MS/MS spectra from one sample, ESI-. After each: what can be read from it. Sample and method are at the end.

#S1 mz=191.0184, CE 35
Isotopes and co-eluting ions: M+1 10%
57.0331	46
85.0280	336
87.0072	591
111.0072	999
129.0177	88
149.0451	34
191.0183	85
Composition C6H7O7-; not identified further. This scan alone may not settle the call. Much of the strong signal is not assigned to this ion. It comes off at 1115 s.

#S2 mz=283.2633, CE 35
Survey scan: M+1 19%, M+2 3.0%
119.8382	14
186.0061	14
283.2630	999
Composition C18H35O2-; not identified further. This scan alone may not settle the call. It comes off at 1116 s.

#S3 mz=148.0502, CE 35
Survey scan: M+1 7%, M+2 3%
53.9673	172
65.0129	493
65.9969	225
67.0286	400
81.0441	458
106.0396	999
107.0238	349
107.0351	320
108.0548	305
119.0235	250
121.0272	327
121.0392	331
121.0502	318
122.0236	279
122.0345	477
Composition C7H6N3O-; not identified further. This scan alone may not settle the call. Much of the strong signal is not assigned to this ion. It comes off at 1119 s.

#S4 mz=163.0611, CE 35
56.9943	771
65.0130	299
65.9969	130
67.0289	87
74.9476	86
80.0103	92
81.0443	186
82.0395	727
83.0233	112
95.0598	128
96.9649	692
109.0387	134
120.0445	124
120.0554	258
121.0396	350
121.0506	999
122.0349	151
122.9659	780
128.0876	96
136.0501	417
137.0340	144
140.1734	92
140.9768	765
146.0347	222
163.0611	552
Tentative composition C7H7N4O-. This spectrum alone may not be enough to confirm it. The spectrum may be mixed. It comes off at 1122 s.

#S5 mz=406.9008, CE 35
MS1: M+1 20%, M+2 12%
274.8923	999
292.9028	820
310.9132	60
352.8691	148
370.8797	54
Likely inorganic or metal-containing ion. It comes off at 1125 s.

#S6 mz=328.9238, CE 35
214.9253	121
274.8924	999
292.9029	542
Likely inorganic or metal-containing ion. It comes off at 1128 s.

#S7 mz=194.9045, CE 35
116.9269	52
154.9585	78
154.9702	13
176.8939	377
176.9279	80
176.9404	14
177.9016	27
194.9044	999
Likely inorganic or metal-containing ion. It comes off at 1129 s.

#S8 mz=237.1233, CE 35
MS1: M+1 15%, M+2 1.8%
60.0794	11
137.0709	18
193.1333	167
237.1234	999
Tentative composition C12H17N2O3-. This scan alone may not settle the call. It comes off at 1129 s.

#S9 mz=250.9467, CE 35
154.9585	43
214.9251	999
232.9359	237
Likely inorganic or metal-containing ion. It comes off at 1132 s.

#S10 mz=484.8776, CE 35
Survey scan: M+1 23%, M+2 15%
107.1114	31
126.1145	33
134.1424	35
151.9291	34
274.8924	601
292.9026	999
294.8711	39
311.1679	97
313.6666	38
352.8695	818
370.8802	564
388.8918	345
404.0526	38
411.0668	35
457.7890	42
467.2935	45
Likely inorganic or metal-containing ion. It comes off at 1135 s.

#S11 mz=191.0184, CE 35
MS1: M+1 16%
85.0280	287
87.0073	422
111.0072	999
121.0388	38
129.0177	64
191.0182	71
Composition C6H7O7-; not identified further. This scan alone may not settle the call. Much of the strong signal is not assigned to this ion. It comes off at 1141 s.

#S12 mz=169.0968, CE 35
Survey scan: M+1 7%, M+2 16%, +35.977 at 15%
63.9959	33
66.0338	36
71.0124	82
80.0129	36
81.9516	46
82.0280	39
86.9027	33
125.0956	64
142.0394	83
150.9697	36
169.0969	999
Composition C8H13N2O2-; not identified further. This scan alone may not settle the call. It comes off at 1142 s.

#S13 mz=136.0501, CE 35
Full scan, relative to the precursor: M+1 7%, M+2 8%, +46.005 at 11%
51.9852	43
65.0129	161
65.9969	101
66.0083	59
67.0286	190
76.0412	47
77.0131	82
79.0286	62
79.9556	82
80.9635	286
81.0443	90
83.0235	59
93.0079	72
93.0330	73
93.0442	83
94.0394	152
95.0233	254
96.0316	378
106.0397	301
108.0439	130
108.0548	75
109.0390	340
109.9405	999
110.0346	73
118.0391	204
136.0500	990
Neutral losses: H2O to 118.0391, HCN to 109.0390, CH2O to 106.0397, C2H2O to 94.0394. It comes off at 1142 s.

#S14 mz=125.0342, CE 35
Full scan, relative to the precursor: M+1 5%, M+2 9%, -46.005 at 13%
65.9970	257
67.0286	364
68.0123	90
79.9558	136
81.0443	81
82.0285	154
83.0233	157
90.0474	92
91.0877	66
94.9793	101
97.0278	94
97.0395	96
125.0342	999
Neutral losses: CO to 97.0395, C2H2O to 83.0233, HNCO to 82.0285, CO2 to 81.0443. It comes off at 1145 s.

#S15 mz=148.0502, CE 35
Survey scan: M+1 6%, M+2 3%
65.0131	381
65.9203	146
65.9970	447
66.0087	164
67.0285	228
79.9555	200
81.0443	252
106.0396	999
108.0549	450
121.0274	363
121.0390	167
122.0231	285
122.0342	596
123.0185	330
Neutral losses: HCN to 121.0390, C2H2O to 106.0396. It comes off at 1145 s.

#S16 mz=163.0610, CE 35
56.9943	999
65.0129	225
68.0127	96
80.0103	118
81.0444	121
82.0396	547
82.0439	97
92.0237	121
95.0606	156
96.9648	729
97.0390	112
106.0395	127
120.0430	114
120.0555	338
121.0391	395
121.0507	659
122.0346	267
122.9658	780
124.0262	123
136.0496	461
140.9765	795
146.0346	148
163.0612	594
Tentative composition C7H7N4O-. This spectrum alone may not be enough to confirm it. Much of the strong signal is not assigned to this ion. The spectrum may be mixed. It comes off at 1148 s.

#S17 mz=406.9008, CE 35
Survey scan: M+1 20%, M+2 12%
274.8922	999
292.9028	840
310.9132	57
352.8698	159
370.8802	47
Likely inorganic or metal-containing ion. It comes off at 1151 s.

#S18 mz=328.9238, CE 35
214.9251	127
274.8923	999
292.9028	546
Likely inorganic or metal-containing ion. It comes off at 1152 s.

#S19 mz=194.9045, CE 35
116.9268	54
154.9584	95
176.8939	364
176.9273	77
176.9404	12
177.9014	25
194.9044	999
Likely inorganic or metal-containing ion. It comes off at 1154 s.

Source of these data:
Organism or sample type: Mus musculus
Mass spectrometer: Thermo Q Exactive Orbitrap
Preparation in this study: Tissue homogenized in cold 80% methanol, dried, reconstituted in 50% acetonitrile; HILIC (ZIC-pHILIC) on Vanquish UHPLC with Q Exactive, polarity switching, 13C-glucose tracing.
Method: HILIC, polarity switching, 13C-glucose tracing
Genotype: Akita (diabetic dam)
Material: placenta
Sample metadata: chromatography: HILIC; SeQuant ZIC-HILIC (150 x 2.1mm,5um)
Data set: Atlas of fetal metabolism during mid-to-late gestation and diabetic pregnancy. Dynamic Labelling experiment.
